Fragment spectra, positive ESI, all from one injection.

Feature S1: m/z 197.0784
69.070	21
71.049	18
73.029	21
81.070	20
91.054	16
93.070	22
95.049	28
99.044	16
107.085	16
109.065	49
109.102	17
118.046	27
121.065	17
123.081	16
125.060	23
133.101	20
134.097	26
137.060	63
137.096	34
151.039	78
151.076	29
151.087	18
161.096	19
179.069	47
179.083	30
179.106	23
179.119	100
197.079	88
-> Low-mass fragments fit 151.087 C8H11N2O+, 125.060 C7H9O2+, 99.044 C5H7O2+, 81.070 C6H9+, 73.029 C3H5O2+, 71.049 C4H7O+, 69.070 C5H9+. Formula: undetermined. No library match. Eluted at 51 s.

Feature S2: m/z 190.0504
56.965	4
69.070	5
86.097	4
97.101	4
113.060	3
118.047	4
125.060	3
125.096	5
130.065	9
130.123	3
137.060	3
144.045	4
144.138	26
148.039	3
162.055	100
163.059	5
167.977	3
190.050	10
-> C10H8NO3+; most likely C10H7NO3 as [M+H]+. No structure assigned. This scan alone may not settle the call. Eluted at 48 s.
Possible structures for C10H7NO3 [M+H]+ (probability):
- Kynurenic acid, O=C(O)c1cc(=O)c2ccccc2[nH]1 (30%)
- 8-hydroxy-2-quinolinecarboxylic acid, O=C(O)c1ccc2cccc(O)c2n1 (8%)
- something else (62%)
Assigned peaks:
- 162.055 = C9H8NO2+ loss of CO
- 190.050 = C10H8NO3+ (precursor)

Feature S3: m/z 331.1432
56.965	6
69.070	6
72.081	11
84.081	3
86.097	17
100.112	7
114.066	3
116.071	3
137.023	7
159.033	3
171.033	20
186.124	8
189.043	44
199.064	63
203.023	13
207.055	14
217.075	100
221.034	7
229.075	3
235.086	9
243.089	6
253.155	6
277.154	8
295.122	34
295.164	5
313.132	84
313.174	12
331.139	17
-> Reads as metal adduct ion. Eluted at 48 s.

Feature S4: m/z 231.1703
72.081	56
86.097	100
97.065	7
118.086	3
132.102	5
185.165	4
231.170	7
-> [M+H]+ of C11H22N2O3; a weak lead is ValylIsoleucine, CCC(C)C(NC(=O)C(N)C(C)C)C(=O)O or something close to it. Eluted at 50 s.
Assigned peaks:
- 72.081 = C4H10N+ loss of C7H13NO3
- 86.097 = C5H12N+ loss of C6H11NO3
- 97.065 = C6H9O+ loss of C5H14N2O2
- 132.102 = C6H14NO2+ loss of C5H9NO
- 185.165 = C10H21N2O+ loss of CH2O2
- 231.170 = C11H23N2O3+ (precursor)

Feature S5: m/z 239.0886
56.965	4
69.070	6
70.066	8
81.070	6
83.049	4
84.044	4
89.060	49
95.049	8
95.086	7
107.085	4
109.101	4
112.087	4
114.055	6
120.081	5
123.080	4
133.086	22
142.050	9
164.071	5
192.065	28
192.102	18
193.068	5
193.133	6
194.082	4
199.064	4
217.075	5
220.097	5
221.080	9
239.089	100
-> Low-mass fragments fit 120.081 C8H10N+, 114.055 C5H8NO2+, 112.087 C5H10N3+, 109.101 C8H13+, 107.085 C8H11+, 95.086 C7H11+, 95.049 C6H7O+, 89.060 C4H9O2+, 84.044 C4H6NO+, 83.049 C5H7O+, 81.070 C6H9+, 69.070 C5H9+. Often a marker: 89.060 (polyethylene glycol unit); isomers are possible. Formula: undetermined. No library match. Eluted at 49 s.

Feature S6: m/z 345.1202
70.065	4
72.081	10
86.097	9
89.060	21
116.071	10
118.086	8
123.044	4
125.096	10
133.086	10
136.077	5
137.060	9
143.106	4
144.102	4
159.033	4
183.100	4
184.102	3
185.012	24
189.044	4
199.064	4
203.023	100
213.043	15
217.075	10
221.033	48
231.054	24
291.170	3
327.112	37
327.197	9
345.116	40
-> Low-mass fragments fit 118.086 C5H12NO2+, 116.071 C5H10NO2+, 89.060 C4H9O2+, 86.097 C5H12N+, 72.081 C4H10N+. Often a marker: 89.060 (polyethylene glycol unit); isomers are possible. Formula: undetermined. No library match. Eluted at 50 s.

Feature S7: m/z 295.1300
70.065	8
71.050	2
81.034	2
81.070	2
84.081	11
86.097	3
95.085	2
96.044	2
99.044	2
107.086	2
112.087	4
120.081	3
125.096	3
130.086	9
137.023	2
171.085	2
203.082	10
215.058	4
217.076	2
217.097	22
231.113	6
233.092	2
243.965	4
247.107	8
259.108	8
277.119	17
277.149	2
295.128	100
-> Tentative composition C14H19N2O5+. Eluted at 49 s.
Assigned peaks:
- 70.065 = C4H8N+
- 71.050 = C4H7O+
- 81.034 = C5H5O+
- 81.070 = C6H9+
- 84.081 = C5H10N+
- 86.097 = C5H12N+
- 95.085 = C7H11+
- 96.044 = C5H6NO+ loss of C9H13NO4
- 99.044 = C5H7O2+ loss of C9H12N2O3
- 107.086 = C8H11+ loss of C6H8N2O5
- 120.081 = C8H10N+ loss of C6H9NO5
- 130.086 = C6H12NO2+ loss of C8H7NO3
- 137.023 = C7H5O3+ loss of C7H14N2O2
- 203.082 = C11H11N2O2+ loss of C3H8O3
- 215.058 = C12H9NO3+•
- 217.097 = C12H13N2O2+ loss of C2H6O3
- 231.113 = C13H15N2O2+ loss of CH2O2 + H2O
- 233.092 = C12H13N2O3+ loss of C2H6O2
- 247.107 = C13H15N2O3+ loss of CH4O2
- 259.108 = C14H15N2O3+ loss of 2 H2O
- 277.119 = C14H17N2O4+ loss of H2O
- 295.128 = C14H19N2O5+ (precursor)

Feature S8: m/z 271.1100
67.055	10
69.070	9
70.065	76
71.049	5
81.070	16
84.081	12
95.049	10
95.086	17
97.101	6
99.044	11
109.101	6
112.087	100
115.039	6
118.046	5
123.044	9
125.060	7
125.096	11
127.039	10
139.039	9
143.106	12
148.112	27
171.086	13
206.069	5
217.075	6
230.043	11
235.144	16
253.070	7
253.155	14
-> Low-mass fragments fit 148.112 C10H14N+, 139.039 C7H7O3+, 125.060 C7H9O2+, 115.039 C5H7O3+, 109.101 C8H13+, 97.101 C7H13+, 95.086 C7H11+, 95.049 C6H7O+, 84.081 C5H10N+, 81.070 C6H9+, 71.049 C4H7O+, 70.065 C4H8N+, 69.070 C5H9+, 67.055 C5H7+. Often a marker: 70.065 (proline immonium); isomers are possible. Formula: undetermined. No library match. Eluted at 52 s.

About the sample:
Source: Homo sapiens
Mass spectrometer: Q Exactive
Clinical group: healthy
Method: C18 positive ESI, Q Exactive
Material: feces
Extract: ethanol-water (9:1)
Data set: Amerindians UrbanizationGradient
